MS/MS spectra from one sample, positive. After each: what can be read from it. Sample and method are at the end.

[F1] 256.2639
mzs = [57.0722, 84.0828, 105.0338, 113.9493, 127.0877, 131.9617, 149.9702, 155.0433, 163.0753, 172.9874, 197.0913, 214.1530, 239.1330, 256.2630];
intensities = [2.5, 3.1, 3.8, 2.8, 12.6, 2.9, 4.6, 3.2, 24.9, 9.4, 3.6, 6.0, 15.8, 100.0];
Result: Tentative composition C16H34NO+. This spectrum alone may not be enough to confirm it. Eluted at 153 s.

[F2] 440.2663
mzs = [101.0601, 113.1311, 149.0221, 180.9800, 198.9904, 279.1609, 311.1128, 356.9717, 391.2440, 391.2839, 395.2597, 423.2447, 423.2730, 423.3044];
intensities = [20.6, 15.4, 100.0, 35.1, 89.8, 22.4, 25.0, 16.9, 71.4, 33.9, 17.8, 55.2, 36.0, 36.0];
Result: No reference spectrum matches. No confident formula. Low-mass fragments fit 101.0601 C5H9O2+. Eluted at 60 s.

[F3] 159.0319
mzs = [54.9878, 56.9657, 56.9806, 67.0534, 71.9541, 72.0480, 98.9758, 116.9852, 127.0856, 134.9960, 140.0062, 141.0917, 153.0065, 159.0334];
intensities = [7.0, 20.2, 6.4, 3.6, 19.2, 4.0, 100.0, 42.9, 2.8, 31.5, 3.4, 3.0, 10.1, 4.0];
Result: Reads as inorganic or metal-containing ion. Eluted at 61 s.

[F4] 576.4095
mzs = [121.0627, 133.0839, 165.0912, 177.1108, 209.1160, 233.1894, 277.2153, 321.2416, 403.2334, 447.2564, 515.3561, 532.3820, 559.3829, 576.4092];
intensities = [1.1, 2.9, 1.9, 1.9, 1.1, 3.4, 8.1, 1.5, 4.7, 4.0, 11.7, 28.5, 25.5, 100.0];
annotation = ["", "", "C10H13O2+", "", "", "C16H25O+", "C18H29O2+", "", "C20H35O8+ (C10H23NO lost)", "C22H39O9+ (C8H19N lost)", "C28H51O8+ (C2H7NO lost)", "C28H54NO8+ (C2H4O lost)", "C30H55O9+ (NH3 lost)", "precursor"]
Result: Tentative composition C30H58NO9+. This spectrum alone may not be enough to confirm it. Eluted at 67 s.

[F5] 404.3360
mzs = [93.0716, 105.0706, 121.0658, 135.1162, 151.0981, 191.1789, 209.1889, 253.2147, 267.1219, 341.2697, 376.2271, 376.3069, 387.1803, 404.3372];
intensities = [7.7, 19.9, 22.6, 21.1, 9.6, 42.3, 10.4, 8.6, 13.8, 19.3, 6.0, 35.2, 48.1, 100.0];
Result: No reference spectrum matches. No confident formula. Low-mass fragments fit 135.1162 C10H15+, 105.0706 C8H9+. Eluted at 52 s.

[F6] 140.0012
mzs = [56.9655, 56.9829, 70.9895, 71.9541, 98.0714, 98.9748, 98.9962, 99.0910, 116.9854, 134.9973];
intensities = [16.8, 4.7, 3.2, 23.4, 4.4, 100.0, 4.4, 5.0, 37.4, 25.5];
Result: Reads as inorganic or metal-containing ion. Eluted at 79 s.

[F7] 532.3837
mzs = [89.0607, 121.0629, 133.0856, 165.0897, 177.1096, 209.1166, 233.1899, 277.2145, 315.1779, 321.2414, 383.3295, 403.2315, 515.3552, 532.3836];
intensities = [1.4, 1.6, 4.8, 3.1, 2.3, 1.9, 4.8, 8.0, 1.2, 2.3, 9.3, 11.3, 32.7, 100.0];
annotation = ["", "", "", "", "", "C12H17O3+", "C16H25O+ (piece *CCOc1ccc(C(C)(C)CC(C)(C)C)cc1)", "C18H29O2+ (piece *CCOCCOc1ccc(C(C)(C)CC(C)(C)C)cc1)", "", "", "C27H43O+ (CH11NO7 lost)", "C20H35O8+ (piece *c1ccc(OCCOCCOCCOCCOCCOCCOCCO)cc1)", "C28H51O8+ (NH3 lost)", "precursor"]
Result: [M+NH4]+ of C28H50O8, probably CC(C)(C)CC(C)(C)c1ccc(OCCOCCOCCOCCOCCOCCOCCO)cc1. Eluted at 67 s.
Candidates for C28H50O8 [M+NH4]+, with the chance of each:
CC(C)(C)CC(C)(C)c1ccc(OCCOCCOCCOCCOCCOCCOCCO)cc1, p=0.72
CCCCCC(C)(C)c1ccc(OCCOCCOCCOCCOCCOCCOCCO)cc1, p=0.03
other, p=0.25

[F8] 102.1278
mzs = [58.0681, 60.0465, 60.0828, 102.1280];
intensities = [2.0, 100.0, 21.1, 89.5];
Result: Tentative composition C6H16N+. Eluted at 53 s.

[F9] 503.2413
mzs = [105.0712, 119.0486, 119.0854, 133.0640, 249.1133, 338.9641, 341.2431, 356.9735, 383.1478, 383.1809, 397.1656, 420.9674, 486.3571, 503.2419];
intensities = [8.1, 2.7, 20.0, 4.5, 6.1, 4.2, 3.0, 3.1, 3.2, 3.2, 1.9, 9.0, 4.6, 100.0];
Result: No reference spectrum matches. No confident formula. Low-mass fragments fit 119.0854 C9H11+. Eluted at 103 s.

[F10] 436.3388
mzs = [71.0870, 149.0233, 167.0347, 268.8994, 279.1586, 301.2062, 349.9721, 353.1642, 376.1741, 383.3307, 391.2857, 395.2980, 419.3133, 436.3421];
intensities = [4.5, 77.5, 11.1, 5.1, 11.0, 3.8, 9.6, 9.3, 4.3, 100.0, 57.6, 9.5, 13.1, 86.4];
annotation = ["", "C8H5O3+", "C8H7O4+", "", "C16H23O4+ (C10H23N lost)", "", "", "", "", "", "C24H39O4+ (C2H7N lost)", "", "C26H43O4+ (NH3 lost)", "precursor"]
Result: Tentative composition C26H46NO4+. Eluted at 139 s.

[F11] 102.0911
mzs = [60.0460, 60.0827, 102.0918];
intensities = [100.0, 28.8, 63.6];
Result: Tentative composition C5H12NO+. Eluted at 92 s.

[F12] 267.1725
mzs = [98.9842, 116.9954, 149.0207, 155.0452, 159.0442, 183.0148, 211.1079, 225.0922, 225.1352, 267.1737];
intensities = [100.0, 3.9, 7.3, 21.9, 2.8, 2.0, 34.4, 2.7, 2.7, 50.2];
annotation = ["H4O4P+ (C12H24 lost)", "", "", "", "", "", "", "", "", "precursor"]
Result: Tentatively Tributyl phosphate, CCCCOP(=O)(OCCCC)OCCCC (C12H27O4P, [M+H]+). Likely class: Organic phosphoric acids and derivatives. This scan alone may not settle the call. Eluted at 69 s.
Candidates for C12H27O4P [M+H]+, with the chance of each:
Tributyl phosphate, CCCCOP(=O)(OCCCC)OCCCC, p=0.68
Triisobutyl phosphate, CC(C)COP(=O)(OCC(C)C)OCC(C)C, p=0.04
other, p=0.28

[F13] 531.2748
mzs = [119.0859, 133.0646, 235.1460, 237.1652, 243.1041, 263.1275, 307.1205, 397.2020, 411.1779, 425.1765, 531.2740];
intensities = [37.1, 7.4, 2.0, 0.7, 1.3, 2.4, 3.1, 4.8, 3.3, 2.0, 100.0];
annotation = ["C9H11+", "C9H9O+", "", "", "", "C15H19O4+", "", "C24H29O5+ (C9H10O lost)", "C24H27O6+ (C9H12 lost)", "", "precursor"]
Result: Tentative composition C33H39O6+. This ion alone may not settle the call. Eluted at 134 s.

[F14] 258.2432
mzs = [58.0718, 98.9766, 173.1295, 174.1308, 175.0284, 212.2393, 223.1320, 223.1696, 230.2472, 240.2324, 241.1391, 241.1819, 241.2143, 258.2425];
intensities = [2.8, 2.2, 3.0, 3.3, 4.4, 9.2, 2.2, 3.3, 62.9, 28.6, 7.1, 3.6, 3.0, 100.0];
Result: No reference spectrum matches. Ranked ion formulas (unconfirmed): C15H32NO2+ 0.76. Top candidate: [M+H]+ of C15H31NO2. Under C15H32NO2+: main product ions: 240.2324 C15H30NO+, 230.2472 C14H32NO+. Precursor loses H2O to 240.2324. Eluted at 79 s.

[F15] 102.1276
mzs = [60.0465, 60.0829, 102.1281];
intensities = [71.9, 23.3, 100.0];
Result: Tentative composition C6H16N+. Eluted at 136 s.

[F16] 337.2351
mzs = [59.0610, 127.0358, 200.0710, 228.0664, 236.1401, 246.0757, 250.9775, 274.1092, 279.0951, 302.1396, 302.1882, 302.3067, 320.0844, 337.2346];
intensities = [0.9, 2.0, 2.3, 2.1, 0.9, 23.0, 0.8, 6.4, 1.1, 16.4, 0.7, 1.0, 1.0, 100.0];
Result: Tentative composition C18H34NaO4+. This ion alone may not settle the call. Eluted at 51 s.

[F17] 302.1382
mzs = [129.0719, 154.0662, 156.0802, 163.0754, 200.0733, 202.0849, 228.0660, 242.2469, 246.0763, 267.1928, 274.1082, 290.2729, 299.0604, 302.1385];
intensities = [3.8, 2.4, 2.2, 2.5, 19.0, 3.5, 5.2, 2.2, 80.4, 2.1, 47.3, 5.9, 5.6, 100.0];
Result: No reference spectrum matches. No confident formula. Precursor loses C2H4 to 274.1082, C4H8 to 246.0763. Eluted at 51 s.

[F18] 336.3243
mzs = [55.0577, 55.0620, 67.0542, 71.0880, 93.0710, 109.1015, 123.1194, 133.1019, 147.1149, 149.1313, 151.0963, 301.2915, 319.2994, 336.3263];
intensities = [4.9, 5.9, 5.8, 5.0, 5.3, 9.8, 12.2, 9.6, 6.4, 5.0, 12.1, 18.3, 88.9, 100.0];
annotation = ["", "", "C5H7+", "", "", "C8H13+", "", "C10H13+", "", "", "", "", "C22H39O+ (NH3 lost)", "precursor"]
Result: Tentative composition C22H42NO+. Eluted at 118 s.

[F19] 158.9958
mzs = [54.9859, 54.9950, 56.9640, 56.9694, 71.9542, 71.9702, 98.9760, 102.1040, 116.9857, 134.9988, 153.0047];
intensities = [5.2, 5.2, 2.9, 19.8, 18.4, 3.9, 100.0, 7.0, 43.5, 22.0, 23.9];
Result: Reads as inorganic or metal-containing ion. Eluted at 71 s.

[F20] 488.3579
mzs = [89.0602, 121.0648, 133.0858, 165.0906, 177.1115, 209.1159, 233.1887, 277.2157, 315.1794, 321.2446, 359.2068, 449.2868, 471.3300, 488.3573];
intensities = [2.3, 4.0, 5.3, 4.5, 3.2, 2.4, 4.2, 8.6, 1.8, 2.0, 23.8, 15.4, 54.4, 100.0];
annotation = ["", "C8H9O+", "", "C10H13O2+", "", "", "C16H25O+ (piece *CCOc1ccc(C(C)(C)CC(C)(C)C)cc1)", "", "", "", "C18H31O7+ (piece *c1ccc(OCCOCCOCCOCCOCCOCCO)cc1)", "", "C26H47O7+ (NH3 lost)", "precursor"]
Result: [M+NH4]+ of C26H46O7, probably CC(C)(C)CC(C)(C)c1ccc(OCCOCCOCCOCCOCCOCCO)cc1. Likely class: Benzene and substituted derivatives. Eluted at 72 s.
Candidates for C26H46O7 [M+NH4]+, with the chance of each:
CC(C)(C)CC(C)(C)c1ccc(OCCOCCOCCOCCOCCOCCO)cc1, p=0.78
other, p=0.22

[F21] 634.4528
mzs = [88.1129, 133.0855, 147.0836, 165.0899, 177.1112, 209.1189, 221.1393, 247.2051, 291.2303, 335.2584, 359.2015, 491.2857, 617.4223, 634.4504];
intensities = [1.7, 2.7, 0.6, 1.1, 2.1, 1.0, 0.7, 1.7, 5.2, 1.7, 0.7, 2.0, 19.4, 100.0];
annotation = ["", "C6H13O3+", "", "", "C8H17O4+", "", "", "C17H27O+", "C19H31O2+", "C21H35O3+", "", "C24H43O10+ (C9H21N lost)", "C33H61O10+ (NH3 lost)", "precursor"]
Result: Tentatively Nonoxynol-9, CCCCCCCCCc1ccc(OCCOCCOCCOCCOCCOCCOCCOCCOCCO)cc1 (C33H60O10, [M+NH4]+). Likely class: Phenol ethers. Eluted at 91 s.
Candidates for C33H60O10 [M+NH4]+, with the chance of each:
Nonoxynol-9, CCCCCCCCCc1ccc(OCCOCCOCCOCCOCCOCCOCCOCCOCCO)cc1, p=0.65
CCC(C)CCC(CC)c1ccc(OCCOCCOCCOCCOCCOCCOCCOCCOCCO)cc1, p=0.07
CCC(C)CC(C)(CC)c1ccc(OCCOCCOCCOCCOCCOCCOCCOCCOCCO)cc1, p=0.06
CCCCCCC(C)(C)c1ccc(OCCOCCOCCOCCOCCOCCOCCOCCOCCO)cc1, p=0.04
other, p=0.18

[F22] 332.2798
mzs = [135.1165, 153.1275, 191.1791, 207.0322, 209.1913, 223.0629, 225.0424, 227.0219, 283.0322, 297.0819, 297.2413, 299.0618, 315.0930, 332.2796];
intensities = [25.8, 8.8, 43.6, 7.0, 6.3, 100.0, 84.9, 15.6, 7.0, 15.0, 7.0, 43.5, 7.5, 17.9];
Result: Tentative composition C18H38NO4+. This scan alone may not settle the call. Much of the strong signal is not assigned to this ion. Eluted at 55 s.

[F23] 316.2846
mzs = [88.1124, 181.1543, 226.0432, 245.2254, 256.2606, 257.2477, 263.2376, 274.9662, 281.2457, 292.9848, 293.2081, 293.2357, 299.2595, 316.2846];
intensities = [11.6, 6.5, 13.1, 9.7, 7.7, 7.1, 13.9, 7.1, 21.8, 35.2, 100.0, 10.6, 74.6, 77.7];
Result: The ion is C18H38NO3+. Eluted at 54 s.

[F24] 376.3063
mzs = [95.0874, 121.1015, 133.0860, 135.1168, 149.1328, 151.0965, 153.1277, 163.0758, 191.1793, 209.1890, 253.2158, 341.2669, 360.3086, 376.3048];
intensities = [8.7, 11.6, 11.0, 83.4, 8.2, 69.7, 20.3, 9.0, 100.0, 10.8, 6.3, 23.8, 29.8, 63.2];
annotation = ["", "C9H13+", "", "C10H15+", "C11H17+", "C6H15O4+", "C10H17O+", "C10H11O2+", "C14H23+ (C6H19NO5 lost)", "", "", "C20H37O4+ (H2O + NH3 lost)", "", "precursor"]
Result: Tentative composition C20H42NO5+. Eluted at 52 s.

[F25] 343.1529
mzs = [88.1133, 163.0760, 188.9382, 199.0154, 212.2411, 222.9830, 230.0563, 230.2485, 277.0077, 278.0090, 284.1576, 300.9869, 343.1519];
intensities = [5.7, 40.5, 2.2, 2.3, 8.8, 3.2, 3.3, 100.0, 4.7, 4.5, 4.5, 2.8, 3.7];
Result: The ion is C20H23O5+. This scan alone may not settle the call. Much of the strong signal is not assigned to this ion. Eluted at 59 s.

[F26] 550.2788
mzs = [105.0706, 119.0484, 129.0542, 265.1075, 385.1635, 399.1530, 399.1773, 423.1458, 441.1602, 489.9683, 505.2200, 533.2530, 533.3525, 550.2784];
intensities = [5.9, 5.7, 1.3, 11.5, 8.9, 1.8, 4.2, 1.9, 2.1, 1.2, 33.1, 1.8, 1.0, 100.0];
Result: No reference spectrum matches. Ranked ion formulas (unconfirmed): C32H40NO7+ 0.56; C25H45NO10P+ 0.32. Under C32H40NO7+: assigned ions: 533.2530 C32H37O7+, 505.2200 C30H33O7+, 423.1458 C24H23O7+, 385.1635 C22H25O6+, 265.1075 C14H17O5+, 119.0484 C8H7O+, 105.0706 C8H9+. Precursor loses C2H7N to 505.2200. Eluted at 63 s.

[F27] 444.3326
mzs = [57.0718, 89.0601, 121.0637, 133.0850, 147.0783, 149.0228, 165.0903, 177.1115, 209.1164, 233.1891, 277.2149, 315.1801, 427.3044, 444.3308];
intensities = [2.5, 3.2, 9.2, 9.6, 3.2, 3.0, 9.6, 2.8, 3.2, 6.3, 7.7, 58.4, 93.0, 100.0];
annotation = ["", "", "", "", "", "", "C10H13O2+", "", "", "C16H25O+ (piece *CCOc1ccc(C(C)(C)CC(C)(C)C)cc1)", "", "C16H27O6+ (piece *c1ccc(OCCOCCOCCOCCOCCO)cc1)", "C24H43O6+ (NH3 lost)", "precursor"]
Result: [M+NH4]+ of C24H42O6, probably CC(C)(C)CC(C)(C)c1ccc(OCCOCCOCCOCCOCCO)cc1. Eluted at 70 s.
Candidates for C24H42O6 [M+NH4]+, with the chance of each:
CC(C)(C)CC(C)(C)c1ccc(OCCOCCOCCOCCOCCO)cc1, p=0.77
other, p=0.23

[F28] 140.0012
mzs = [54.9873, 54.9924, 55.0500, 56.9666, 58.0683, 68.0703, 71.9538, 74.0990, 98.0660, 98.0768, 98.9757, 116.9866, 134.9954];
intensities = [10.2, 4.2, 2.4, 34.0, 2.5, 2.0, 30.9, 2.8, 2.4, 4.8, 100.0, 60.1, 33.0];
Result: Reads as inorganic or metal-containing ion. Eluted at 158 s.

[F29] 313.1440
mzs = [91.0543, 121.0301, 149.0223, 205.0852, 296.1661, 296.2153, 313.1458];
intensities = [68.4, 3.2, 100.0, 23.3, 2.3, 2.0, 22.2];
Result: The ion is C19H21O4+. This scan alone may not settle the call. Eluted at 64 s.

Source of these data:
Material: lipid standards
Run type: standard
Dataset: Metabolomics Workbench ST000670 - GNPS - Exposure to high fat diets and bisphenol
